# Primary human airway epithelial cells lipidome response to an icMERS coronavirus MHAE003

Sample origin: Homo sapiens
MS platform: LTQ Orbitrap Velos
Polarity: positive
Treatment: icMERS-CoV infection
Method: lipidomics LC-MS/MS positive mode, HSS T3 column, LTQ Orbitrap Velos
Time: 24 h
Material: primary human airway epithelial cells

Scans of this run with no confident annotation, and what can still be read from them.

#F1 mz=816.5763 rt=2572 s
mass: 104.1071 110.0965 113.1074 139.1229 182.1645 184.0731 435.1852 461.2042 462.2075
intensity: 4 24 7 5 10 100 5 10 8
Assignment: Probably PC 36:3;O2, C44H82NO10P, as [M+H]+. This scan alone may not settle the call.
Annotated peaks: 184.0731 = C5H15NO4P+; 110.0965 = C7H12N+; 104.1071 = C5H14NO+

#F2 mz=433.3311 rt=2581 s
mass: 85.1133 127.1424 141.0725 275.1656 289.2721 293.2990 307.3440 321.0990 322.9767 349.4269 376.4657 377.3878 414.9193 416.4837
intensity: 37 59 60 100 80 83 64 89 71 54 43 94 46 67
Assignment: Ion formula probably C27H45O4+. Some main peaks are unassigned, so the spectrum may be mixed.

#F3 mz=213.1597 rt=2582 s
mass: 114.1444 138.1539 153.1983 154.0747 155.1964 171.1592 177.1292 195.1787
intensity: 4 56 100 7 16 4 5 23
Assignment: Ion formula C11H21N2O2+; adduct and structure open. This scan alone may not settle the call. Some main peaks are unassigned, so the spectrum may be mixed.

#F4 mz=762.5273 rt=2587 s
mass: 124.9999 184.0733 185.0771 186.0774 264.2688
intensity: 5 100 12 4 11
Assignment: Ion C40H77NO10P+, likely [M+H]+ of C40H76NO10P; structure open. Likely class: Glycerophospholipids.
Annotated peaks: 264.2688 = C18H34N+; 184.0733 = C5H15NO4P+; 124.9999 = C2H6O4P+

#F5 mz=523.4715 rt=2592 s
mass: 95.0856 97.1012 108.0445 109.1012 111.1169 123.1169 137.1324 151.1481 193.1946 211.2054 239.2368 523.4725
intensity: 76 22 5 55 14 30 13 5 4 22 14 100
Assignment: Ion formula probably C33H63O4+.
Annotated peaks: 523.4725 = C33H63O4+ precursor; 239.2368 = C16H31O+; 211.2054 = C14H27O+; 193.1946 = C14H25+; 151.1481 = C11H19+; 137.1324 = C10H17+; 123.1169 = C9H15+; 111.1169 = C8H15+; 109.1012 = C8H13+; 97.1012 = C7H13+; 95.0856 = C7H11+

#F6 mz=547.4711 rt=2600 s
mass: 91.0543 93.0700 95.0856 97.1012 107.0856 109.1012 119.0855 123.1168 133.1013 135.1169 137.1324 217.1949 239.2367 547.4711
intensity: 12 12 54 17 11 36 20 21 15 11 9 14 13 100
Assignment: Ion formula probably C35H63O4+.
Annotated peaks: 547.4711 = C35H63O4+ precursor; 239.2367 = C16H31O+; 217.1949 = C16H25+; 137.1324 = C10H17+; 135.1169 = C10H15+; 133.1013 = C10H13+; 123.1168 = C9H15+; 119.0855 = C9H11+; 109.1012 = C8H13+; 107.0856 = C8H11+; 97.1012 = C7H13+; 95.0856 = C7H11+; 93.0700 = C7H9+; 91.0543 = C7H7+

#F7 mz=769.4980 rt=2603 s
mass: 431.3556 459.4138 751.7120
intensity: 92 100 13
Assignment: Ion formula probably C40H75NaO10P+. This ion alone may not settle the call.

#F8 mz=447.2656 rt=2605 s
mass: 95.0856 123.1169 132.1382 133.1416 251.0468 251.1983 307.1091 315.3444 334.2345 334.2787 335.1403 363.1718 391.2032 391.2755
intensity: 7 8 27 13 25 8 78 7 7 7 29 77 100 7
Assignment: Ion C26H40O4P+, likely [M+H]+ of C26H39O4P; structure open.
Annotated peaks: 391.2032 = C22H32O4P+ loss of C4H8; 363.1718 = C20H28O4P+ loss of C6H12; 335.1403 = C18H24O4P+; 307.1091 = C16H20O4P+; 251.0468 = C12H12O4P+; 123.1169 = C9H15+; 95.0856 = C7H11+

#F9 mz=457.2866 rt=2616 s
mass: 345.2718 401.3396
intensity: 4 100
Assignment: Ion formula probably C28H42O3P+. This scan alone may not settle the call.

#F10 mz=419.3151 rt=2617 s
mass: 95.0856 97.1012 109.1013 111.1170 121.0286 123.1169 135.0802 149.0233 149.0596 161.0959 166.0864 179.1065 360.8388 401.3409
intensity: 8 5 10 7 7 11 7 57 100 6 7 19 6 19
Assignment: Ion C26H43O4+, likely [M+H]+ of C26H42O4; structure open.
Annotated peaks: 179.1065 = C11H15O2+; 161.0959 = C11H13O+; 149.0596 = C9H9O2+; 149.0233 = C8H5O3+; 135.0802 = C9H11O+; 123.1169 = C9H15+; 121.0286 = C7H5O2+; 111.1170 = C8H15+; 109.1013 = C8H13+; 97.1012 = C7H13+; 95.0856 = C7H11+

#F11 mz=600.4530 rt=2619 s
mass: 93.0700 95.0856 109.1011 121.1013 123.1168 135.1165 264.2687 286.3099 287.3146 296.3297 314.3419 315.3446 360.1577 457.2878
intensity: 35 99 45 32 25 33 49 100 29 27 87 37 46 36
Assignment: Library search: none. Formula: undetermined. Low-mass fragments fit 135.1165 C10H15+, 123.1168 C9H15+, 121.1013 C9H13+, 109.1011 C8H13+, 95.0856 C7H11+, 93.0700 C7H9+.

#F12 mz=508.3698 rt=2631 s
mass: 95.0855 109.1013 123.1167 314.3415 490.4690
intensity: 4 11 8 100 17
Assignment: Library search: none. Formula: undetermined. Low-mass fragments fit 123.1167 C9H15+, 109.1013 C8H13+.

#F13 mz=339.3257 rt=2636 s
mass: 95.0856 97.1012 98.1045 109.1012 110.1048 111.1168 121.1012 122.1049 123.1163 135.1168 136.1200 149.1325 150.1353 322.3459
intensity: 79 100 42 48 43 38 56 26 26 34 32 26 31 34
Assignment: Ion formula probably C22H43O2+. This scan alone may not settle the call.
Annotated peaks: 149.1325 = C11H17+; 135.1168 = C10H15+; 123.1163 = C9H15+; 121.1012 = C9H13+; 111.1168 = C8H15+; 109.1012 = C8H13+; 97.1012 = C7H13+; 95.0856 = C7H11+

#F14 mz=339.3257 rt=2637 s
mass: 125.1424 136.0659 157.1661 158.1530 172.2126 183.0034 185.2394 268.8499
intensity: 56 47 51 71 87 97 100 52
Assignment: Ion formula probably C22H43O2+. Some main peaks are unassigned, so the spectrum may be mixed.

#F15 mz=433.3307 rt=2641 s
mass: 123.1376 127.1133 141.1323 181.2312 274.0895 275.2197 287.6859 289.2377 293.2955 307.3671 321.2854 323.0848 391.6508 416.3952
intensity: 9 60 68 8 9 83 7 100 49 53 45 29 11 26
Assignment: Ion formula C27H45O4+; adduct and structure open. Some main peaks are unassigned, so the spectrum may be mixed.

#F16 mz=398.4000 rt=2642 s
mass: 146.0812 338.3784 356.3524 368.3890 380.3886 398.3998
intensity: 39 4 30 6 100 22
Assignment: Ion formula probably C25H52NO2+.
Annotated peaks: 398.3998 = C25H52NO2+ precursor; 380.3886 = C25H50NO+ loss of H2O; 368.3890 = C24H50NO+ loss of CH2O; 356.3524 = C22H46NO2+ loss of C3H6; 338.3784 = C23H48N+ loss of C2H4O2

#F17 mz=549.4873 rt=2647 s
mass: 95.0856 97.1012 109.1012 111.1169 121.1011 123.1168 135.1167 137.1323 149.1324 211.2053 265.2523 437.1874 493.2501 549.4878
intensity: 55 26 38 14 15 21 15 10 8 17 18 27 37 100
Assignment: Ion formula probably C35H65O4+.
Annotated peaks: 549.4878 = C35H65O4+ precursor; 265.2523 = C18H33O+; 211.2053 = C14H27O+; 149.1324 = C11H17+; 137.1323 = C10H17+; 135.1167 = C10H15+; 123.1168 = C9H15+; 121.1011 = C9H13+; 111.1169 = C8H15+; 109.1012 = C8H13+; 97.1012 = C7H13+; 95.0856 = C7H11+

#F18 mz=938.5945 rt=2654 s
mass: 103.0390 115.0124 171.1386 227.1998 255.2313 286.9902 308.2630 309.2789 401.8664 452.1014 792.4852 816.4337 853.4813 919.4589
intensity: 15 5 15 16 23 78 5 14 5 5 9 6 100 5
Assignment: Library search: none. Formula: undetermined. Low-mass fragments fit 171.1386 C10H19O2+, 103.0390 C4H7O3+.

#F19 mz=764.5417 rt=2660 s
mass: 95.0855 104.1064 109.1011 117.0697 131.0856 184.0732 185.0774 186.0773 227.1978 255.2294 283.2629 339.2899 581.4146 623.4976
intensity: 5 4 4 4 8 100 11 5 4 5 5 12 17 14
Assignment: A weak lead: PS 34:0, C40H78NO10P, [M+H]+.
Annotated peaks: 339.2899 = C21H39O3+; 283.2629 = C18H35O2+; 184.0732 = C5H15NO4P+; 131.0856 = C10H11+; 117.0697 = C9H9+; 109.1011 = C8H13+; 104.1064 = C5H14NO+; 95.0855 = C7H11+

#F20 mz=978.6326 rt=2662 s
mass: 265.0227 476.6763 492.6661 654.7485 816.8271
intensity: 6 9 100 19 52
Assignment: Ion formula C50H92NO17+; adduct and structure open. This scan alone may not settle the call. Some main peaks are unassigned, so the spectrum may be mixed.

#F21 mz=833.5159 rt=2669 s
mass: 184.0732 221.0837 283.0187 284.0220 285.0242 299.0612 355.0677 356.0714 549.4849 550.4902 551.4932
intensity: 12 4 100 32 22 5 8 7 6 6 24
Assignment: Ion formula probably C41H79NaO13P+. Likely class: Glycerophospholipids.
Annotated peaks: 283.0187 = C6H13NaO9P+; 184.0732 = C9H12O4+•

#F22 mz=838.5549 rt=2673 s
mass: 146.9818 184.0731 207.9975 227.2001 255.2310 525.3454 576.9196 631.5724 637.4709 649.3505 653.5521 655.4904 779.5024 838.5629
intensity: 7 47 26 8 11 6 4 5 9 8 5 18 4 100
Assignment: Ion formula probably C46H81NO10P+. This scan alone may not settle the call.
Annotated peaks: 838.5629 = C46H81NO10P+ precursor; 255.2310 = C16H31O2+; 227.2001 = C14H27O2+; 184.0731 = C5H15NO4P+

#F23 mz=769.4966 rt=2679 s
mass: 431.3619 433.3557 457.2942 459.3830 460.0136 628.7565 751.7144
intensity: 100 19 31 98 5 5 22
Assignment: Ion formula probably C40H75NaO10P+. This ion alone may not settle the call.

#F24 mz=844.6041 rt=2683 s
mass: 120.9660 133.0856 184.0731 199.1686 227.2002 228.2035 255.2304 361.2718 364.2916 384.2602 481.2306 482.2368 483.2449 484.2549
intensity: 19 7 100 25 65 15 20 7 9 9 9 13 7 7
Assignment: A weak lead: PS 40:2, C46H86NO10P, [M+H]+.
Annotated peaks: 361.2718 = C23H37O3+; 255.2304 = C16H31O2+; 227.2002 = C14H27O2+; 199.1686 = C12H23O2+; 184.0731 = C5H15NO4P+

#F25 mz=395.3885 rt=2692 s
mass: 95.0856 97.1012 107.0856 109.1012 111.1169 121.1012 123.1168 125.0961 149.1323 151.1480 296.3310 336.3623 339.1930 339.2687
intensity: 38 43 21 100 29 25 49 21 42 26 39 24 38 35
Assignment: Ion C26H51O2+, likely [M+H]+ of C26H50O2; structure open.
Annotated peaks: 151.1480 = C11H19+; 149.1323 = C11H17+; 125.0961 = C8H13O+; 123.1168 = C9H15+; 121.1012 = C9H13+; 111.1169 = C8H15+; 109.1012 = C8H13+; 107.0856 = C8H11+; 97.1012 = C7H13+; 95.0856 = C7H11+

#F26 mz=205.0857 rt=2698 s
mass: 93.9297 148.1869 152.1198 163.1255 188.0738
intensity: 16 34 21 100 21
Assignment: Ion formula probably C12H13O3+. Some main peaks are unassigned, so the spectrum may be mixed.

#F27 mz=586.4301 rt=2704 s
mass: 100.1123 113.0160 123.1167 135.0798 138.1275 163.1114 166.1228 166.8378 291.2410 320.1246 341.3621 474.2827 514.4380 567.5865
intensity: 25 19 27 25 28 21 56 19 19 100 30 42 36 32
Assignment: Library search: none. Formula: undetermined. Low-mass fragments fit 138.1275 C9H16N+, 123.1167 C9H15+, 100.1123 C6H14N+.

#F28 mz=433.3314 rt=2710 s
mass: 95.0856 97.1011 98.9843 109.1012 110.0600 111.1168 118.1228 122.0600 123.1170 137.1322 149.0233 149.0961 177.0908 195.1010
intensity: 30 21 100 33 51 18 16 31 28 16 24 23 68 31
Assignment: Ion formula probably C27H45O4+. This scan alone may not settle the call.
Annotated peaks: 195.1010 = C11H15O3+; 177.0908 = C11H13O2+; 149.0961 = C10H13O+; 149.0233 = C8H5O3+; 137.1322 = C10H17+; 123.1170 = C9H15+; 111.1168 = C8H15+; 109.1012 = C8H13+; 97.1011 = C7H13+; 95.0856 = C7H11+

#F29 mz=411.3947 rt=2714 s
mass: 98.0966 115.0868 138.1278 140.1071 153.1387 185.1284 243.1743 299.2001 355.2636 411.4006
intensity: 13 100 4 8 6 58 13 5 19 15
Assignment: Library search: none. Candidate ion formulas, none certain: C25H51N2O2+ (77% of fragment height). Low-mass fragments fit 153.1387 C9H17N2+, 115.0868 C5H11N2O+, 98.0966 C6H12N+.
